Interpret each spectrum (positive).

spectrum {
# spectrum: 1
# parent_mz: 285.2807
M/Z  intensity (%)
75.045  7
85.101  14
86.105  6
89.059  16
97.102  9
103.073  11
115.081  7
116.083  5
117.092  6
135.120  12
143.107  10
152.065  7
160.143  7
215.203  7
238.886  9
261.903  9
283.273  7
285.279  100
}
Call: The ion is C18H37O2+. Eluted at 516 s.

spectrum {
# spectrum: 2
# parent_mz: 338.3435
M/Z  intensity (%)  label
81.070  5  C6H9+
83.088  7
95.087  2  C7H11+
97.102  4  C7H13+
111.081  3  C7H11O+
111.114  3
123.118  2  C9H15+
142.124  4  C8H16NO+
149.132  2  C11H17+
177.164  2  C13H21+
184.172  2
205.195  2
212.207  2
240.239  4
303.306  2  C22H39+ loss of H2O + NH3
321.319  7  C22H41O+ loss of NH3
322.319  4
338.343  100  C22H44NO+ precursor
}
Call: Probably FA 22:1 amide, C22H43NO, as [M+H]+. (p = 0.75). Eluted at 541 s.

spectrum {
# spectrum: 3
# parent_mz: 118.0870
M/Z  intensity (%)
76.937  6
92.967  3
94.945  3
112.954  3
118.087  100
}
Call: Best ion formula, uncertain: C5H12NO2+. Eluted at 520 s.

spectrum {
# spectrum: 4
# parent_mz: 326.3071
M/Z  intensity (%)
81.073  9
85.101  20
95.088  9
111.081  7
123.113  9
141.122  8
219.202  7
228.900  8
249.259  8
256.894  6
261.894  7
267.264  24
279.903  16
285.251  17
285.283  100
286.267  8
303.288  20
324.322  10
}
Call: The ion is C20H40NO2+. Much of the strong signal is not assigned to this ion. Eluted at 521 s.

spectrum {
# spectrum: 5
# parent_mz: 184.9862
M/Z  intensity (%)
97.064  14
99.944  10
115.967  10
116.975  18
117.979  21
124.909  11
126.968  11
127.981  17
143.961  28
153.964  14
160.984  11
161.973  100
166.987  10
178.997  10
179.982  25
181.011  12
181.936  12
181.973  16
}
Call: Reads as inorganic or metal-containing ion. (p = 0.80). Eluted at 495 s.

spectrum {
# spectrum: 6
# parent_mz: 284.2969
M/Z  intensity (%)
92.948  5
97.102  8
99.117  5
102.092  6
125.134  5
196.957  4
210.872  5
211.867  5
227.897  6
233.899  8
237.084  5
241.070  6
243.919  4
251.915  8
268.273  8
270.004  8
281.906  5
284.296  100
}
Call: Best ion formula, uncertain: C18H38NO+. Eluted at 544 s.

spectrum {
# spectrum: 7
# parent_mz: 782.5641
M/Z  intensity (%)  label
146.985  6  C4H4O4P+
184.075  100
185.080  5
599.509  4
625.519  5
643.526  8
723.502  4
724.500  3
782.568  17  C42H82NNaO8P+ precursor
}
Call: Best ion formula, uncertain: C42H82NNaO8P+. Another ion of the same compound would help confirm this. (p = 0.54). Eluted at 539 s.

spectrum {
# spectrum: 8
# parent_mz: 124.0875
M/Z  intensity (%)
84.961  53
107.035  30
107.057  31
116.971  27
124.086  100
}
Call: Best ion formula, uncertain: C6H10N3+. A better scan would help confirm this. Eluted at 482 s.

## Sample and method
Organism or sample type: Mus musculus
MS platform: Bruker impact HD (Q-TOF)
Sample: time: embryonic day 17.5; material: fetal brain
Title: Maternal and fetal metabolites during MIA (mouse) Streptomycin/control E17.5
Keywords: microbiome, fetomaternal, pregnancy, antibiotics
